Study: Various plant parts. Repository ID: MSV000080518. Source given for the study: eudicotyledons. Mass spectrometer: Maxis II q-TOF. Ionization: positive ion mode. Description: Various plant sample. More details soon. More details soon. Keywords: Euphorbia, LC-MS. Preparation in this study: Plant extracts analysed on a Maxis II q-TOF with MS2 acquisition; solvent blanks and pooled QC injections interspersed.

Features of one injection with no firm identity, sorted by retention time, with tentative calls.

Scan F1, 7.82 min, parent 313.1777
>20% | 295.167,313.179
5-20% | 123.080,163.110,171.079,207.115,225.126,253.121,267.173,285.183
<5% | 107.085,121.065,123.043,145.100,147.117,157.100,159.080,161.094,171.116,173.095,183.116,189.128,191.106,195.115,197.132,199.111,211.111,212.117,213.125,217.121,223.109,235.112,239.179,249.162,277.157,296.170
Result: Ion formula C20H25O3+; adduct and structure open. This scan alone may not settle the call.
Fragment ions: 107.085 C8H11+ | 121.065 C8H9O+ | 123.043 C7H7O2+ | 123.080 C8H11O+ | 145.100 C11H13+ | 147.117 C11H15+ | 157.100 C12H13+ | 159.080 C11H11O+ | 161.094 C11H13O+ | 163.110 C11H15O+ | 171.079 C12H11O+ | 171.116 C13H15+ | 173.095 C12H13O+ | 183.116 C14H15+ | 189.128 C13H17O+ | 191.106 C12H15O2+ | 195.115 C15H15+ | 197.132 C15H17+ | 199.111 C14H15O+ | 207.115 C16H15+ | 211.111 C15H15O+ | 213.125 C15H17O+ | 217.121 C14H17O2+ loss of C6H8O | 223.109 C16H15O+ loss of C4H10O2 | 225.126 C16H17O+ loss of C4H8O2 | 235.112 C17H15O+ loss of C3H10O2 | 239.179 C18H23+ loss of C2H2O3 | 249.162 C19H21+ loss of CH2O2 + H2O | 253.121 C17H17O2+ loss of C3H8O | 267.173 C19H23O+ loss of CH2O2 | 277.157 C20H21O+ loss of 2 H2O | 285.183 C19H25O2+ loss of CO | 295.167 C20H23O2+ loss of H2O | 313.179 precursor

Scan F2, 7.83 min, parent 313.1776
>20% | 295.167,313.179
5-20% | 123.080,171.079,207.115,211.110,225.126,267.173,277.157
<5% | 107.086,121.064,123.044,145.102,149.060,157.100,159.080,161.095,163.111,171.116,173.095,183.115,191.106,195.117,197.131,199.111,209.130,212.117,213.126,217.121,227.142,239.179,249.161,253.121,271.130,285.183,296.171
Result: Ion formula probably C20H25O3+.
Fragment ions: 107.086 C8H11+ | 121.064 C8H9O+ | 123.044 C7H7O2+ | 123.080 C8H11O+ | 145.102 C11H13+ | 149.060 C9H9O2+ | 157.100 C12H13+ | 159.080 C11H11O+ | 161.095 C11H13O+ | 163.111 C11H15O+ | 171.079 C12H11O+ | 171.116 C13H15+ | 173.095 C12H13O+ | 183.115 C14H15+ | 191.106 C12H15O2+ | 195.117 C15H15+ | 197.131 C15H17+ | 199.111 C14H15O+ | 207.115 C16H15+ | 209.130 C16H17+ | 211.110 C15H15O+ | 213.126 C15H17O+ | 217.121 C14H17O2+ loss of C6H8O | 225.126 C16H17O+ loss of C4H8O2 | 227.142 C16H19O+ loss of C4H6O2 | 239.179 C18H23+ loss of C2H2O3 | 249.161 C19H21+ loss of CH2O2 + H2O | 253.121 C17H17O2+ loss of C3H8O | 267.173 C19H23O+ loss of CH2O2 | 271.130 C17H19O3+ loss of C3H6 | 277.157 C20H21O+ loss of 2 H2O | 285.183 C19H25O2+ loss of CO | 295.167 C20H23O2+ loss of H2O | 313.179 precursor

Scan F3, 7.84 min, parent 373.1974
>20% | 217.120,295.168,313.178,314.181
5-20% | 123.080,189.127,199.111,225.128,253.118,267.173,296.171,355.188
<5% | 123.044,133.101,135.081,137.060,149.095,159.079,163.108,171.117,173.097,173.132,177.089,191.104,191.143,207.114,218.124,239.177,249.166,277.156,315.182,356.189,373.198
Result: Ion formula probably C22H29O5+.
Fragment ions: 123.044 C7H7O2+ | 123.080 C8H11O+ | 149.095 C10H13O+ | 189.127 C13H17O+ | 199.111 C14H15O+ | 217.120 C14H17O2+ | 225.128 C16H17O+ | 267.173 C19H23O+ | 277.156 C20H21O+ loss of C2H8O4 | 295.168 C20H23O2+ loss of C2H6O3 | 313.178 C20H25O3+ loss of C2H4O2 | 355.188 C22H27O4+ loss of H2O | 373.198 precursor

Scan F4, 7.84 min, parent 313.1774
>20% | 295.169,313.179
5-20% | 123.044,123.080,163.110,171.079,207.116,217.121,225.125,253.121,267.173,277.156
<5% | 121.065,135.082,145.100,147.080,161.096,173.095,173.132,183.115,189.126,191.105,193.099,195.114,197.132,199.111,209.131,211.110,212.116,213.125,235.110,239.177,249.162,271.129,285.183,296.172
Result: Ion formula probably C20H25O3+.
Fragment ions: 121.065 C8H9O+ | 123.044 C7H7O2+ | 123.080 C8H11O+ | 135.082 C9H11O+ | 145.100 C11H13+ | 147.080 C10H11O+ | 161.096 C11H13O+ | 163.110 C11H15O+ | 171.079 C12H11O+ | 173.095 C12H13O+ | 173.132 C13H17+ | 183.115 C14H15+ | 189.126 C13H17O+ | 191.105 C12H15O2+ | 193.099 C15H13+ | 195.114 C15H15+ | 197.132 C15H17+ | 199.111 C14H15O+ | 207.116 C16H15+ | 209.131 C16H17+ | 211.110 C15H15O+ | 213.125 C15H17O+ | 217.121 C14H17O2+ loss of C6H8O | 225.125 C16H17O+ loss of C4H8O2 | 235.110 C17H15O+ loss of C3H10O2 | 239.177 C18H23+ loss of C2H2O3 | 249.162 C19H21+ loss of CH2O2 + H2O | 253.121 C17H17O2+ loss of C3H8O | 267.173 C19H23O+ loss of CH2O2 | 271.129 C17H19O3+ loss of C3H6 | 277.156 C20H21O+ loss of 2 H2O | 285.183 C19H25O2+ loss of CO | 295.169 C20H23O2+ loss of H2O | 313.179 precursor

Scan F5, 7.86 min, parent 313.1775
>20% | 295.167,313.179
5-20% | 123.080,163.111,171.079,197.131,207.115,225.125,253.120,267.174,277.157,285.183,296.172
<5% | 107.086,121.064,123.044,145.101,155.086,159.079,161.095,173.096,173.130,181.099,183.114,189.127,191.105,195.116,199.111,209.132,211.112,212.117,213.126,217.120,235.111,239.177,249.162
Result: Ion formula C20H25O3+; adduct and structure open. This scan alone may not settle the call.
Fragment ions: 107.086 C8H11+ | 121.064 C8H9O+ | 123.044 C7H7O2+ | 123.080 C8H11O+ | 145.101 C11H13+ | 155.086 C12H11+ | 159.079 C11H11O+ | 161.095 C11H13O+ | 163.111 C11H15O+ | 171.079 C12H11O+ | 173.096 C12H13O+ | 181.099 C14H13+ | 183.114 C14H15+ | 189.127 C13H17O+ | 191.105 C12H15O2+ | 195.116 C15H15+ | 197.131 C15H17+ | 199.111 C14H15O+ | 207.115 C16H15+ | 209.132 C16H17+ | 211.112 C15H15O+ | 213.126 C15H17O+ | 217.120 C14H17O2+ loss of C6H8O | 225.125 C16H17O+ loss of C4H8O2 | 235.111 C17H15O+ loss of C3H10O2 | 239.177 C18H23+ loss of C2H2O3 | 249.162 C19H21+ loss of CH2O2 + H2O | 253.120 C17H17O2+ loss of C3H8O | 267.174 C19H23O+ loss of CH2O2 | 277.157 C20H21O+ loss of 2 H2O | 285.183 C19H25O2+ loss of CO | 295.167 C20H23O2+ loss of H2O | 313.179 precursor

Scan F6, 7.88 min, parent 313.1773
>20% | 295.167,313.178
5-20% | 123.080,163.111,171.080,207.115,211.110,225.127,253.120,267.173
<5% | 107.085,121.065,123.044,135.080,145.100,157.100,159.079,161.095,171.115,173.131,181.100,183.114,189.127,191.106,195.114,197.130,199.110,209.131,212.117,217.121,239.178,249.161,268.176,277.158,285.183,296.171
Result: Ion formula probably C20H25O3+.
Fragment ions: 107.085 C8H11+ | 121.065 C8H9O+ | 123.044 C7H7O2+ | 123.080 C8H11O+ | 135.080 C9H11O+ | 145.100 C11H13+ | 157.100 C12H13+ | 159.079 C11H11O+ | 161.095 C11H13O+ | 163.111 C11H15O+ | 171.080 C12H11O+ | 171.115 C13H15+ | 173.131 C13H17+ | 181.100 C14H13+ | 189.127 C13H17O+ | 191.106 C12H15O2+ | 197.130 C15H17+ | 199.110 C14H15O+ | 207.115 C16H15+ | 209.131 C16H17+ | 211.110 C15H15O+ | 217.121 C14H17O2+ loss of C6H8O | 225.127 C16H17O+ loss of C4H8O2 | 239.178 C18H23+ loss of C2H2O3 | 249.161 C19H21+ loss of CH2O2 + H2O | 253.120 C17H17O2+ loss of C3H8O | 267.173 C19H23O+ loss of CH2O2 | 277.158 C20H21O+ loss of 2 H2O | 285.183 C19H25O2+ loss of CO | 295.167 C20H23O2+ loss of H2O | 313.178 precursor

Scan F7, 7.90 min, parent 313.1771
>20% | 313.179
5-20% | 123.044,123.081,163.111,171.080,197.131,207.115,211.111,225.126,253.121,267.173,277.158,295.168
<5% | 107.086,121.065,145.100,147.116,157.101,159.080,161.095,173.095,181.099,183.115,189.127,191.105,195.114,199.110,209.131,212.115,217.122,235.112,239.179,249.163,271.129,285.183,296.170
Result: Ion formula probably C20H25O3+. This scan alone may not settle the call.
Candidates for C20H24O3 [M+H]+, with the chance of each: trenbolone acetate, CC(=O)OC1CCC2C3CCC4=CC(=O)CCC4=C3C=CC12C: 26% | none of these: 74%
Fragment ions: 107.086 C8H11+ | 121.065 C8H9O+ | 123.044 C7H7O2+ | 123.081 C8H11O+ | 145.100 C11H13+ | 147.116 C11H15+ | 157.101 C12H13+ | 159.080 C11H11O+ | 161.095 C11H13O+ | 163.111 C11H15O+ | 171.080 C12H11O+ | 173.095 C12H13O+ | 181.099 C14H13+ | 183.115 C14H15+ | 189.127 C13H17O+ | 191.105 C12H15O2+ | 195.114 C15H15+ | 197.131 C15H17+ | 199.110 C14H15O+ | 207.115 C16H15+ | 209.131 C16H17+ | 211.111 C15H15O+ | 217.122 C14H17O2+ loss of C6H8O | 225.126 C16H17O+ loss of C4H8O2 | 235.112 C17H15O+ loss of C3H10O2 | 239.179 C18H23+ loss of C2H2O3 | 249.163 C19H21+ loss of CH2O2 + H2O | 253.121 C17H17O2+ loss of C3H8O | 267.173 C19H23O+ loss of CH2O2 | 277.158 C20H21O+ loss of 2 H2O | 285.183 C19H25O2+ loss of CO | 295.168 C20H23O2+ loss of H2O | 313.179 precursor

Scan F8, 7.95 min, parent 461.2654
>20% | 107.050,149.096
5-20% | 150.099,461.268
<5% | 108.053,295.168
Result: Ranked ion formulas (unconfirmed): C25H37N2O6+ (96% of fragment height). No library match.

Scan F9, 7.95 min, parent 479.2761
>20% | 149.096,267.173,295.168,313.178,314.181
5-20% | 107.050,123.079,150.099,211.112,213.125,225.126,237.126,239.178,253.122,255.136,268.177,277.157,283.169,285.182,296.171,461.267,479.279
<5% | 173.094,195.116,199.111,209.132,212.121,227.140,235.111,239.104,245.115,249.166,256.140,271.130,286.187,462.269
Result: Ion formula probably C30H39O5+. This scan alone may not settle the call.
Fragment ions: 107.050 C7H7O+ | 123.079 C8H11O+ | 149.096 C10H13O+ | 209.132 C16H17+ | 211.112 C15H15O+ | 213.125 C15H17O+ | 225.126 C16H17O+ | 227.140 C16H19O+ | 235.111 C17H15O+ | 237.126 C17H17O+ | 239.178 C18H23+ | 249.166 C19H21+ | 253.122 C17H17O2+ | 255.136 C17H19O2+ | 267.173 C19H23O+ | 277.157 C20H21O+ | 283.169 C19H23O2+ | 285.182 C19H25O2+ | 295.168 C20H23O2+ | 313.178 C20H25O3+ | 461.267 C30H37O4+ loss of H2O | 479.279 precursor

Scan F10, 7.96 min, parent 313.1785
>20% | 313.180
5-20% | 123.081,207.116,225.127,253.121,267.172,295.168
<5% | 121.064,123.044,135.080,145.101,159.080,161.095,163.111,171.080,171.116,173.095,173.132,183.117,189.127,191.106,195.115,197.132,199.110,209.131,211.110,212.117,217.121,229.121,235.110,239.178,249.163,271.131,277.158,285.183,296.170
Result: Ion formula probably C20H25O3+. This scan alone may not settle the call.
Fragment ions: 121.064 C8H9O+ | 123.044 C7H7O2+ | 123.081 C8H11O+ | 135.080 C9H11O+ | 145.101 C11H13+ | 159.080 C11H11O+ | 161.095 C11H13O+ | 163.111 C11H15O+ | 171.080 C12H11O+ | 171.116 C13H15+ | 173.095 C12H13O+ | 173.132 C13H17+ | 183.117 C14H15+ | 189.127 C13H17O+ | 191.106 C12H15O2+ | 195.115 C15H15+ | 197.132 C15H17+ | 199.110 C14H15O+ | 207.116 C16H15+ | 209.131 C16H17+ | 211.110 C15H15O+ | 217.121 C14H17O2+ loss of C6H8O | 225.127 C16H17O+ loss of C4H8O2 | 229.121 C15H17O2+ loss of C5H8O | 235.110 C17H15O+ loss of C3H10O2 | 239.178 C18H23+ loss of C2H2O3 | 249.163 C19H21+ loss of CH2O2 + H2O | 253.121 C17H17O2+ loss of C3H8O | 267.172 C19H23O+ loss of CH2O2 | 271.131 C17H19O3+ loss of C3H6 | 277.158 C20H21O+ loss of 2 H2O | 285.183 C19H25O2+ loss of CO | 295.168 C20H23O2+ loss of H2O | 313.180 precursor

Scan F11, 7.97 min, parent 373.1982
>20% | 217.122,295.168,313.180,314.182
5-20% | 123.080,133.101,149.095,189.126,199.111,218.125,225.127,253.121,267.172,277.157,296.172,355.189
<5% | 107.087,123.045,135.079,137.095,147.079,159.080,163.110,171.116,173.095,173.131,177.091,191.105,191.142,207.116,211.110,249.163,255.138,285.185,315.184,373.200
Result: Ion formula probably C22H29O5+.
Fragment ions: 123.045 C7H7O2+ | 123.080 C8H11O+ | 133.101 C10H13+ | 149.095 C10H13O+ | 171.116 C13H15+ | 189.126 C13H17O+ | 199.111 C14H15O+ | 217.122 C14H17O2+ | 225.127 C16H17O+ | 253.121 C17H17O2+ | 267.172 C19H23O+ | 277.157 C20H21O+ loss of C2H8O4 | 295.168 C20H23O2+ loss of C2H6O3 | 313.180 C20H25O3+ loss of C2H4O2 | 355.189 C22H27O4+ loss of H2O | 373.200 precursor

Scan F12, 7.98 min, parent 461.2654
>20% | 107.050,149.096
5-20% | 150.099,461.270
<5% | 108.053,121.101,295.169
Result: Ranked ion formulas (unconfirmed): C25H37N2O6+ (100% of fragment height). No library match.

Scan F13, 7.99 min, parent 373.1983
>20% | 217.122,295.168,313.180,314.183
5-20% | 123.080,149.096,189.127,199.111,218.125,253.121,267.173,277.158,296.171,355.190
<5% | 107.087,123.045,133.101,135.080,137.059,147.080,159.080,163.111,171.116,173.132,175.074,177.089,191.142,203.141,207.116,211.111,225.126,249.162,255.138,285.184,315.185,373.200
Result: Ion formula probably C22H29O5+.
Fragment ions: 123.045 C7H7O2+ | 123.080 C8H11O+ | 133.101 C10H13+ | 149.096 C10H13O+ | 171.116 C13H15+ | 189.127 C13H17O+ | 199.111 C14H15O+ | 217.122 C14H17O2+ | 225.126 C16H17O+ | 253.121 C17H17O2+ | 267.173 C19H23O+ | 277.158 C20H21O+ loss of C2H8O4 | 295.168 C20H23O2+ loss of C2H6O3 | 313.180 C20H25O3+ loss of C2H4O2 | 355.190 C22H27O4+ loss of H2O | 373.200 precursor

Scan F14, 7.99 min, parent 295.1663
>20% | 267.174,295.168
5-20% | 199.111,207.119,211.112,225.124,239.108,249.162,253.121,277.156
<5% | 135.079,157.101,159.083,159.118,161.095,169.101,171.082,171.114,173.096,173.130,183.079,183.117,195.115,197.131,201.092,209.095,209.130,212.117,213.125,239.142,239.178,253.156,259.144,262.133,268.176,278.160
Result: Ion formula probably C20H23O2+.
Fragment ions: 135.079 C9H11O+ | 157.101 C12H13+ | 159.118 C12H15+ | 161.095 C11H13O+ | 169.101 C13H13+ | 173.096 C12H13O+ | 183.079 C13H11O+ | 183.117 C14H15+ | 195.115 C15H15+ | 197.131 C15H17+ loss of C5H6O2 | 199.111 C14H15O+ loss of C6H8O | 201.092 C13H13O2+ loss of C7H10 | 209.095 C15H13O+ loss of C5H10O | 209.130 C16H17+ loss of C4H6O2 | 211.112 C15H15O+ loss of C5H8O | 213.125 C15H17O+ loss of C5H6O | 225.124 C16H17O+ loss of C4H6O | 239.108 C16H15O2+ loss of C4H8 | 239.142 C17H19O+ loss of C3H4O | 239.178 C18H23+ loss of C2O2 | 249.162 C19H21+ loss of CH2O2 | 253.121 C17H17O2+ loss of C3H6 | 253.156 C18H21O+ loss of C2H2O | 267.174 C19H23O+ loss of CO | 277.156 C20H21O+ loss of H2O | 295.168 precursor

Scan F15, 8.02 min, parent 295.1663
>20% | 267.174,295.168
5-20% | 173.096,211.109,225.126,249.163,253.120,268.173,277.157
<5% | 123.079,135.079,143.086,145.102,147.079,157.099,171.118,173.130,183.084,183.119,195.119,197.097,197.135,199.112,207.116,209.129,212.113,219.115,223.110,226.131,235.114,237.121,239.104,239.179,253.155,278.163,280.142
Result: Ion formula probably C20H23O2+.
Fragment ions: 123.079 C8H11O+ | 135.079 C9H11O+ | 143.086 C11H11+ | 145.102 C11H13+ | 147.079 C10H11O+ | 157.099 C12H13+ | 171.118 C13H15+ | 173.096 C12H13O+ | 173.130 C13H17+ | 183.119 C14H15+ | 197.097 C14H13O+ loss of C6H10O | 199.112 C14H15O+ loss of C6H8O | 207.116 C16H15+ loss of C4H8O2 | 211.109 C15H15O+ loss of C5H8O | 219.115 C17H15+ loss of C3H8O2 | 223.110 C16H15O+ loss of C4H8O | 225.126 C16H17O+ loss of C4H6O | 239.104 C16H15O2+ loss of C4H8 | 239.179 C18H23+ loss of C2O2 | 249.163 C19H21+ loss of CH2O2 | 253.120 C17H17O2+ loss of C3H6 | 253.155 C18H21O+ loss of C2H2O | 267.174 C19H23O+ loss of CO | 277.157 C20H21O+ loss of H2O | 295.168 precursor

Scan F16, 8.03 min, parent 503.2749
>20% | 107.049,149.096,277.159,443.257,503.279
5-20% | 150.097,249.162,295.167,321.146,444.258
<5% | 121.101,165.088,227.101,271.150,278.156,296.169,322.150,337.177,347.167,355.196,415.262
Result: Ion formula probably C30H40NaO5+. This scan alone may not settle the call.
Fragment ions: 107.049 C7H7O+ | 149.096 C10H13O+ | 277.159 C20H21O+ | 503.279 precursor
